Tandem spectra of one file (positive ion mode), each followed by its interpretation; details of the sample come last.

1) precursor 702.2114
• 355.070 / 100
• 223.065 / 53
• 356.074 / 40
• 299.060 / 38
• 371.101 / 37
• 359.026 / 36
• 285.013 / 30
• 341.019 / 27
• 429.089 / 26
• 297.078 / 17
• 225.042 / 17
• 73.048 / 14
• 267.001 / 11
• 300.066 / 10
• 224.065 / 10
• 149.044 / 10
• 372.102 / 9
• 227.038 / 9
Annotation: Likely siloxane background ion. Confidence 0.95. Retention 9.5 min.

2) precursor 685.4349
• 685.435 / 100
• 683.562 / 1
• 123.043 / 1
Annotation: Composition C42H63NaO4P+; not identified further. Another ion of the same compound would help confirm this. Retention 10.6 min.

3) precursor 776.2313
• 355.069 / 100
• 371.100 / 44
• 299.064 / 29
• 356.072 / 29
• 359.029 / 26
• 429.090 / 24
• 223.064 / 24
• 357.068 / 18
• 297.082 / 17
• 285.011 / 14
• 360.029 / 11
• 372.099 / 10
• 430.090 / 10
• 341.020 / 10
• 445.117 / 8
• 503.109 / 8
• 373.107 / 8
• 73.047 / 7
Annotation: Likely siloxane background ion. Confidence 0.95. Retention 10.0 min.

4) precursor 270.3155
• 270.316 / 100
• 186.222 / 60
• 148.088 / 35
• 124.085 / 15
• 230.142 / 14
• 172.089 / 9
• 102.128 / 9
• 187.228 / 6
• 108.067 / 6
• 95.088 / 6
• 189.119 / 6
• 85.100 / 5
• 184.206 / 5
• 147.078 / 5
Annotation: Composition C18H40N+; not identified further. Retention 12.2 min.

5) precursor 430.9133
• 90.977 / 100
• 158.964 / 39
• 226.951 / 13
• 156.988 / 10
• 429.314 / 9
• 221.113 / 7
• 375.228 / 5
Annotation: Reads as salt cluster ion (C6H6O12Na7+). Confidence 0.84. Retention 11.9 min.

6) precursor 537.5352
• 282.279 / 100 [C18H36NO+]
• 299.306 / 34 [C18H39N2O+]
• 426.799 / 19
• 471.802 / 17
• 281.298 / 15
• 381.798 / 14
• 283.283 / 13
• 318.794 / 13
• 363.789 / 12
• 123.042 / 9 [C7H7O2+]
• 408.800 / 8
• 319.804 / 7
• 237.108 / 7
• 95.086 / 7 [C7H11+]
• 195.102 / 7
• 535.322 / 7
• 223.063 / 6
• 284.287 / 6
Annotation: Best ion formula, uncertain: C34H69N2O2+. Confidence 0.56. Retention 10.2 min.
Ranked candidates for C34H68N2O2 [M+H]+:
  40% N-[2-(hexadecanoylamino)ethyl]hexadecanamide, CCCCCCCCCCCCCCCC(=O)NCCNC(=O)CCCCCCCCCCCCCCC
  60% something else

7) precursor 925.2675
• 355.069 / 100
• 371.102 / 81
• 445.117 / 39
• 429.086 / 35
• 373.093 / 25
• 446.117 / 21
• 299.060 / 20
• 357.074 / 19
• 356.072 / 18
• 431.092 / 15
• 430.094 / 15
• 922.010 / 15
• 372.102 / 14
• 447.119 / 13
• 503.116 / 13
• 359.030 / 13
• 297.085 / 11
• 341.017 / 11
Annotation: Likely siloxane background ion. Confidence 0.95. Retention 10.3 min.

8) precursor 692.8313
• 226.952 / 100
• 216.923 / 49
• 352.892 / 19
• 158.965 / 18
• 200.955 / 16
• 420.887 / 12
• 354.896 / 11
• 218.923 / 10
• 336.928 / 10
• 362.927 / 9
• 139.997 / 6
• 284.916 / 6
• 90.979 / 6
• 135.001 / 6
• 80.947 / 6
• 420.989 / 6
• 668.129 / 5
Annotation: Likely inorganic or metal-containing ion. Confidence 0.80. Retention 12.1 min.

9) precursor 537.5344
• 282.281 / 100 [C18H36NO+]
• 299.306 / 18 [C18H39N2O+]
• 283.285 / 13
• 281.297 / 9 [C18H37N2+]
• 123.040 / 6
• 284.288 / 4
• 300.300 / 4
• 90.977 / 3
Annotation: [M+H]+ of C34H68N2O2; a weak lead is N-[2-(hexadecanoylamino)ethyl]hexadecanamide, CCCCCCCCCCCCCCCC(=O)NCCNC(=O)CCCCCCCCCCCCCCC or something close to it. Class: Fatty Acyls. Confidence 0.62. Retention 11.4 min.
Ranked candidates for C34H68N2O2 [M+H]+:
  62% N-[2-(hexadecanoylamino)ethyl]hexadecanamide, CCCCCCCCCCCCCCCC(=O)NCCNC(=O)CCCCCCCCCCCCCCC
  38% something else

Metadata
Acquired on: maXis
This injection: run type: blank
Project: IBD Severity Part 2 Human Samples
MassIVE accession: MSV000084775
